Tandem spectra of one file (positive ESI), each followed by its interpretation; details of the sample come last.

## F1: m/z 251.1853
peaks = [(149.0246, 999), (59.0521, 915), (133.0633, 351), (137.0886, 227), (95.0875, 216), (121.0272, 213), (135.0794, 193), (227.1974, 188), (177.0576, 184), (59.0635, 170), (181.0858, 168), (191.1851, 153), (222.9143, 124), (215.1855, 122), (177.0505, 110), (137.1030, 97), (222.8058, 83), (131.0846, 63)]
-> Best ion formula, uncertain: C12H27O5+. The call may need more than this one scan. Some main peaks are unassigned, so the spectrum may be mixed. Retention time: 63 s.

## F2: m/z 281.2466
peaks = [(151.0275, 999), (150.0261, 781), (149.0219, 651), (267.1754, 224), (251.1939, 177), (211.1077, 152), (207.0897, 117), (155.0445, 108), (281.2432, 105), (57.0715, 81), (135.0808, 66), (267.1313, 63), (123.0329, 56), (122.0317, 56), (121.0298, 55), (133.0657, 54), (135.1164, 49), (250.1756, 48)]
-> Unassigned. Retention time: 64 s.

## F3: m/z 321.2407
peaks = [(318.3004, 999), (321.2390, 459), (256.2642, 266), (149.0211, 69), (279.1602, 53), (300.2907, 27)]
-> Ion formula C18H34NaO3+; adduct and structure open. Another ion of the same compound would help confirm this. Some main peaks are unassigned, so the spectrum may be mixed. Retention time: 64 s.

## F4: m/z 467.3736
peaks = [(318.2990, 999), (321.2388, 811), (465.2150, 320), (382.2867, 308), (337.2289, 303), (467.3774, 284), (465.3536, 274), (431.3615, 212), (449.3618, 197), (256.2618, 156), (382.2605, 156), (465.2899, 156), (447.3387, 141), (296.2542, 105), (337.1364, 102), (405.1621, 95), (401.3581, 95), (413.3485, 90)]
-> Losses from the precursor: H2O to 449.3618. Retention time: 65 s.

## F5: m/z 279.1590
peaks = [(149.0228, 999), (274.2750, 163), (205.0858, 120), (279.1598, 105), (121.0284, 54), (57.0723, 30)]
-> Tentatively Dibutyl phthalate, CCCCOC(=O)c1ccccc1C(=O)OCCCC or a related isomer (C16H22O4, [M+H]+). Confidence 0.64. Retention time: 66 s.
Fragment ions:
- 279.1598 C16H23O4+ precursor
- 205.0858 C12H13O3+ loss of C4H10O
- 149.0228 C8H5O3+ loss of C8H18O
- 121.0284 C7H5O2+ loss of C9H18O2
Structure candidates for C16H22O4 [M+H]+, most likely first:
- Dibutyl phthalate, CCCCOC(=O)c1ccccc1C(=O)OCCCC 0.64
- Diisobutyl phthalate, CC(C)COC(=O)c1ccccc1C(=O)OCC(C)C 0.07
- not listed 0.29

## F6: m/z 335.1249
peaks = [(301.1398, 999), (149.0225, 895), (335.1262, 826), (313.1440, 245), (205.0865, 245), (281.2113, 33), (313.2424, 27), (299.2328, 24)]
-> Ion formula C19H20NaO4+; adduct and structure open. Another ion of the same compound would help confirm this. Retention time: 67 s.

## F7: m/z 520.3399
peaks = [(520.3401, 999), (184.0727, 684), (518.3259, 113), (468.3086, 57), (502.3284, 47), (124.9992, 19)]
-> C26H51NO7P+; most likely C26H50NO7P as [M+H]+. No structure assigned. Confidence 0.82. Retention time: 68 s.
Fragment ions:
- 520.3401 C26H51NO7P+ precursor
- 502.3284 C26H49NO6P+ loss of H2O
- 468.3086 C22H47NO7P+ loss of C4H4
- 184.0727 C5H15NO4P+

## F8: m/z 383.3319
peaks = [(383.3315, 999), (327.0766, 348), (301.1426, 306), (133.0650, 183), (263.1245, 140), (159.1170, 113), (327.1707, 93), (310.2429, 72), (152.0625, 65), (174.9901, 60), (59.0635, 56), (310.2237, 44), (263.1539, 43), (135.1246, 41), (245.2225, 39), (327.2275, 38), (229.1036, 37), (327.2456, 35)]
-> By mass alone: 159.1170 C12H15+. Retention time: 69 s.

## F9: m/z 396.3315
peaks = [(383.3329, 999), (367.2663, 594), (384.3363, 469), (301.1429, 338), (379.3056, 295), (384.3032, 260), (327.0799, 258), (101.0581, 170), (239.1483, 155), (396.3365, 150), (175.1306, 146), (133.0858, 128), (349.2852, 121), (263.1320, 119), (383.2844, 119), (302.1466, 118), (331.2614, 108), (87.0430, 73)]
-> Best ion formula, uncertain: C20H46NO6+. The call may need more than this one scan. Some main peaks are unassigned, so the spectrum may be mixed. Retention time: 69 s.

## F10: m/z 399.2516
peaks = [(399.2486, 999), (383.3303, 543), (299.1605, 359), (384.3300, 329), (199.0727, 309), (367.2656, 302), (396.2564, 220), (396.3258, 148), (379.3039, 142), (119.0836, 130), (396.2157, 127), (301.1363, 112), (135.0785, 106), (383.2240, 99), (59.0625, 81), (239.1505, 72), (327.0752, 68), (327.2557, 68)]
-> Best ion formula, uncertain: C18H40O7P+. Retention time: 69 s.

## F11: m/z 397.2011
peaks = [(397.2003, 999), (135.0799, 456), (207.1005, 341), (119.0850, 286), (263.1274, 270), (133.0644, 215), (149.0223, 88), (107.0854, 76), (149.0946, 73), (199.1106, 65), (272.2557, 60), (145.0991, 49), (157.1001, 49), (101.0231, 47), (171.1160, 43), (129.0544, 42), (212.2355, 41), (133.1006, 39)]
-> Best ion formula, uncertain: C24H29O5+. Confidence 0.58. Retention time: 72 s.
Fragment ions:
- 397.2003 C24H29O5+ precursor
- 263.1274 C15H19O4+ loss of C9H10O
- 207.1005 C12H15O3+ loss of C12H14O2
- 199.1106 C14H15O+ loss of C10H14O4
- 171.1160 C13H15+
- 157.1001 C12H13+
- 149.0223 C8H5O3+
- 135.0799 C9H11O+
- 133.1006 C10H13+
- 133.0644 C9H9O+
- 129.0544 C6H9O3+
- 119.0850 C9H11+
- 107.0854 C8H11+
- 101.0231 C4H5O3+
Structure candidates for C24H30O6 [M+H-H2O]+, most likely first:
- Dimethyldibenzylidene sorbitol, Cc1ccc(C2OC3COC(c4ccc(C)c(C)c4)OC3C(C(O)CO)O2)cc1C 0.10
- Cc1cc(C)cc(C2OC3COC(c4cc(C)cc(C)c4)OC3C(C(O)CO)O2)c1 0.03
- not listed 0.87

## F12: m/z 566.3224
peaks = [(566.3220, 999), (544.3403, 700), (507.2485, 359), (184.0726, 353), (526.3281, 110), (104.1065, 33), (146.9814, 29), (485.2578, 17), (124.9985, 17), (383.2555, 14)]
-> Ion formula C28H50NNaO7P+; adduct and structure open. Confidence 0.97. Retention time: 73 s.
Fragment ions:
- 566.3220 C28H50NNaO7P+ precursor
- 507.2485 C25H41NaO7P+ loss of C3H9N
- 146.9814 C2H5NaO4P+
- 104.1065 C5H14NO+

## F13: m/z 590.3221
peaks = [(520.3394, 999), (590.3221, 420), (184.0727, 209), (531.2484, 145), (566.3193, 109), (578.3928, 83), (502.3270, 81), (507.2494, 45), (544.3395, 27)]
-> Best ion formula, uncertain: C30H50NNaO7P+. This scan alone may not settle the call. Retention time: 73 s.

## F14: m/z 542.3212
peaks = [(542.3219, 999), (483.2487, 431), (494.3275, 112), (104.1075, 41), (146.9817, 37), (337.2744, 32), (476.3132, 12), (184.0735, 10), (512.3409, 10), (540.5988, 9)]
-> C26H50NNaO7P+; most likely C26H50NO7P as [M+Na]+. No structure assigned. Confidence 0.94. Retention time: 74 s.
Fragment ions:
- 542.3219 C26H50NNaO7P+ precursor
- 483.2487 C23H41NaO7P+ loss of C3H9N
- 337.2744 C21H37O3+
- 146.9817 C2H5NaO4P+
- 104.1075 C5H14NO+

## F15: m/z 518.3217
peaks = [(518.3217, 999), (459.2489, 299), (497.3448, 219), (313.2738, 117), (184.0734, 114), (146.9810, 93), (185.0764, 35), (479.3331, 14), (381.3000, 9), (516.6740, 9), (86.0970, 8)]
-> A weak lead: LPC 16:0 or its isomer PC O-16:0, C24H50NO7P, [M+Na]+. Confidence 0.66. Retention time: 84 s.
Fragment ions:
- 518.3217 C24H50NNaO7P+ precursor
- 459.2489 C21H41NaO7P+ loss of C3H9N
- 313.2738 C19H37O3+
- 146.9810 C2H5NaO4P+

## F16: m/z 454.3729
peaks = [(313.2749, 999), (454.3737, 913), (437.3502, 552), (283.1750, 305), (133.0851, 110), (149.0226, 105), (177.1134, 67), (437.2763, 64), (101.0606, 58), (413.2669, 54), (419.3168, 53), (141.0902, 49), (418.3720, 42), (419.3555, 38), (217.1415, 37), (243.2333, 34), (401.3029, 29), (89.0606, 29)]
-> By mass alone: 101.0606 C5H9O2+. Retention time: 87 s.

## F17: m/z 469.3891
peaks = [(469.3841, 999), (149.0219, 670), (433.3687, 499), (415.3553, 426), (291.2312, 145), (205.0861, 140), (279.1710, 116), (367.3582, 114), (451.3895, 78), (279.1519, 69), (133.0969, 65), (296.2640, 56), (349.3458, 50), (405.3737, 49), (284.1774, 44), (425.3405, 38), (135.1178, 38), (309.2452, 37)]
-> Losses from the precursor: 2 H2O to 433.3687, 3 H2O to 415.3553. By mass alone: 133.0969 C5H13N2O2+. Retention time: 92 s.

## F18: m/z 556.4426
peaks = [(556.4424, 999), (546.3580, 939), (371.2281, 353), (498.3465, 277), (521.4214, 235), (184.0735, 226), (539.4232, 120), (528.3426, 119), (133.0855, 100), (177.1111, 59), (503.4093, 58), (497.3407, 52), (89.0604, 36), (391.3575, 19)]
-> Ion formula C28H62NO9+; adduct and structure open. Retention time: 93 s.

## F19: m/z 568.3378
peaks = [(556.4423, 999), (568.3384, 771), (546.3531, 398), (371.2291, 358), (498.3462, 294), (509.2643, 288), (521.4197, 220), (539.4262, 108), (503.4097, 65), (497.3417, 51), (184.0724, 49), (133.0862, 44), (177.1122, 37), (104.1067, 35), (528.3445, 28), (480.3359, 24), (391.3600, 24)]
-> Best ion formula, uncertain: C28H52NNaO7P+. Some main peaks are unassigned, so the spectrum may be mixed. Retention time: 93 s.

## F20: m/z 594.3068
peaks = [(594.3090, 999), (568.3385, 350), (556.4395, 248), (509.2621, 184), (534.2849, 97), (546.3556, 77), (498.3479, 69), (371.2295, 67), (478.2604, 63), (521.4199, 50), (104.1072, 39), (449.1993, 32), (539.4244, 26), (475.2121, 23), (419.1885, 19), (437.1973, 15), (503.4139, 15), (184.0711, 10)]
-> Losses from the precursor: C2H4O2 to 534.2849. By mass alone: 104.1072 C5H14NO+. Retention time: 93 s.

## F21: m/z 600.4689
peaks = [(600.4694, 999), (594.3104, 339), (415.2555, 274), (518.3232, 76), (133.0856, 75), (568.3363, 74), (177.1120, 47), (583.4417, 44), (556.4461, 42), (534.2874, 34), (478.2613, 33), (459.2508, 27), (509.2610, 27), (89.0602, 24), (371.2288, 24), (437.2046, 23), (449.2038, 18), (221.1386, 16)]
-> Ion formula C30H66NO10+; adduct and structure open. Retention time: 93 s.

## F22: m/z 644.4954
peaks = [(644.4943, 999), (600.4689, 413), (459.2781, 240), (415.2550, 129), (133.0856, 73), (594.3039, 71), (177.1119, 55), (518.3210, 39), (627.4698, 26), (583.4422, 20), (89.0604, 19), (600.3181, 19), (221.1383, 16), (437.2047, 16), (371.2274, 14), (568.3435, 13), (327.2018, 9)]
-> C32H70NO11+; most likely C32H66O11 as [M+NH4]+. No structure assigned. Confidence 0.79. Retention time: 93 s.
Fragment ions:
- 644.4943 C32H70NO11+ precursor
- 627.4698 C32H67O11+ loss of NH3
- 583.4422 C30H63O10+ loss of C2H7NO
- 459.2781 C20H43O11+ loss of C12H27N
- 415.2550 C18H39O10+
- 177.1119 C8H17O4+
- 133.0856 C6H13O3+
- 89.0604 C4H9O2+
Structure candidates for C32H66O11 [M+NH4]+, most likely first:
- CCCCCCCCCCCCOCCOCCOCCOCCOCCOCCOCCOCCOCCOCCO 0.49
- not listed 0.51

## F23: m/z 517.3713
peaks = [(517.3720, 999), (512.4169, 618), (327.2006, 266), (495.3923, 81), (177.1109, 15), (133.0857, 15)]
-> Ion formula C26H54NaO8+; adduct and structure open. Another ion of the same compound would help confirm this. Retention time: 97 s.

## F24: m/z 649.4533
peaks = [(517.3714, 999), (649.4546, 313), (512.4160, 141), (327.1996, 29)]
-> Best ion formula, uncertain: C32H66NaO11+. Another ion of the same compound would help confirm this. Confidence 0.66. Retention time: 98 s.
Fragment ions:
- 649.4546 C32H66NaO11+ precursor
- 517.3714 C26H54NaO8+ loss of C6H12O3

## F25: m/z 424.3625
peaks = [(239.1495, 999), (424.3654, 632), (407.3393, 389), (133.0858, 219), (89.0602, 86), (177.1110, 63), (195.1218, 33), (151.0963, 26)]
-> Likely Laureth-5, CCCCCCCCCCCCOCCOCCOCCOCCOCCO or a close isomer (C22H46O6, [M+NH4]+). Likely class: Organooxygen compounds. Confidence 0.78. Retention time: 102 s.
Fragment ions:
- 424.3654 C22H50NO6+ precursor
- 239.1495 C10H23O6+ loss of C12H27N
Structure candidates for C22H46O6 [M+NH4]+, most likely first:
- Laureth-5, CCCCCCCCCCCCOCCOCCOCCOCCOCCO 0.78
- CCCCCCCCCCC(C)OCCOCCOCCOCCOCCO 0.04
- not listed 0.18

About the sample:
Run details: run type: pooled QC; method: QTOF positive mode
Title: Metabolomics Workbench ST000681 - GNPS - Retinal tissue knockout to study efflux of cholesterol (AGCA1/G1 double KO - TY and LysM cre)
MassIVE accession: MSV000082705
